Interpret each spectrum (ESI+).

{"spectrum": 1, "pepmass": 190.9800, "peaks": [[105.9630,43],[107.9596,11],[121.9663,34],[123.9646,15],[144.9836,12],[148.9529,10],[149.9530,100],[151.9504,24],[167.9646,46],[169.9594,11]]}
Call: Likely inorganic or metal-containing ion. Confidence 0.80. It comes off at 14.7 min.

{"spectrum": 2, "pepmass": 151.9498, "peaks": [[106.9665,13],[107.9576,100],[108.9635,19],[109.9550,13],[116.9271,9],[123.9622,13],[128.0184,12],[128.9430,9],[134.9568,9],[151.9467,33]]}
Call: Likely inorganic or metal-containing ion. Confidence 0.80. It comes off at 14.7 min.

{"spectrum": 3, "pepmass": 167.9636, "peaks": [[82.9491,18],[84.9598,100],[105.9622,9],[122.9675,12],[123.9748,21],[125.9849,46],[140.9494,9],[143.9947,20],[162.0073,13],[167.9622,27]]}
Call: Likely inorganic or metal-containing ion. Confidence 0.80. It comes off at 14.7 min.

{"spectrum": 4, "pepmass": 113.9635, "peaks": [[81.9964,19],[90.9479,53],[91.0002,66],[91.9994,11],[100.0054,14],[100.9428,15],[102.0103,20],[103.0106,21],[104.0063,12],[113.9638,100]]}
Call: Probably not a sample metabolite as such: iron adduct ion, FeC2H4NO+. This scan alone may not settle the call. Confidence 0.94. It comes off at 14.7 min.

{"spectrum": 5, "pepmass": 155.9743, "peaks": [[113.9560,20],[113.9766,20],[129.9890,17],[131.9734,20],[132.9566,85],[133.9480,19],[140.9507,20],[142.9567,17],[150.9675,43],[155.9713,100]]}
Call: Likely inorganic or metal-containing ion. This scan alone may not settle the call. Confidence 0.75. It comes off at 14.8 min.

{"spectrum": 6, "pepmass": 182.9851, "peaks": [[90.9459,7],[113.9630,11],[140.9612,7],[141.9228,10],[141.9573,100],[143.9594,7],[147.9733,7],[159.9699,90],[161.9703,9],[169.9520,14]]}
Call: Likely inorganic or metal-containing ion. Confidence 0.80. It comes off at 14.8 min.

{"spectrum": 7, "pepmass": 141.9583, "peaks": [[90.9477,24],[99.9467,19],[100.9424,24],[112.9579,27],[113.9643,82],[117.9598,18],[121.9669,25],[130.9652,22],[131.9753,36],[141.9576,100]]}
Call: Likely inorganic or metal-containing ion. This scan alone may not settle the call. Confidence 0.78. It comes off at 14.8 min.

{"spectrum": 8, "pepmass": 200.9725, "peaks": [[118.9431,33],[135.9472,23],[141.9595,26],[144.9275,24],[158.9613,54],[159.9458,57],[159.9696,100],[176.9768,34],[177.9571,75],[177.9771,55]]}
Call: Likely inorganic or metal-containing ion. Confidence 0.80. It comes off at 14.8 min.

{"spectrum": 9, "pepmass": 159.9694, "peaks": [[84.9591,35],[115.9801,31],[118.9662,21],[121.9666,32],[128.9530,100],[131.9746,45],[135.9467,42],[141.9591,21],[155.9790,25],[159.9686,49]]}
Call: Mass differences fit H2O to 141.9591, CO to 131.9746, CO2 to 115.9801. Formula: undetermined. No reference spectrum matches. It comes off at 14.8 min.

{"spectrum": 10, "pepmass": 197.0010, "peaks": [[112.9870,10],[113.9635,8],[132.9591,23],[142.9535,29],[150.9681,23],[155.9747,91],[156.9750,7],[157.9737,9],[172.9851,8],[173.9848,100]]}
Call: Likely inorganic or metal-containing ion. Confidence 0.80. It comes off at 14.9 min.

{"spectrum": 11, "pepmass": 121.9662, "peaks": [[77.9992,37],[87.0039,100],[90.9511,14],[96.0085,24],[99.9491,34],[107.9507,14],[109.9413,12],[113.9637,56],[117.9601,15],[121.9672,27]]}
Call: Likely metal adduct ion. This scan alone may not settle the call. Confidence 0.78. It comes off at 15.0 min.

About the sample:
Organism: Citrus sinensis
Instrument: maXis 4G
Sample: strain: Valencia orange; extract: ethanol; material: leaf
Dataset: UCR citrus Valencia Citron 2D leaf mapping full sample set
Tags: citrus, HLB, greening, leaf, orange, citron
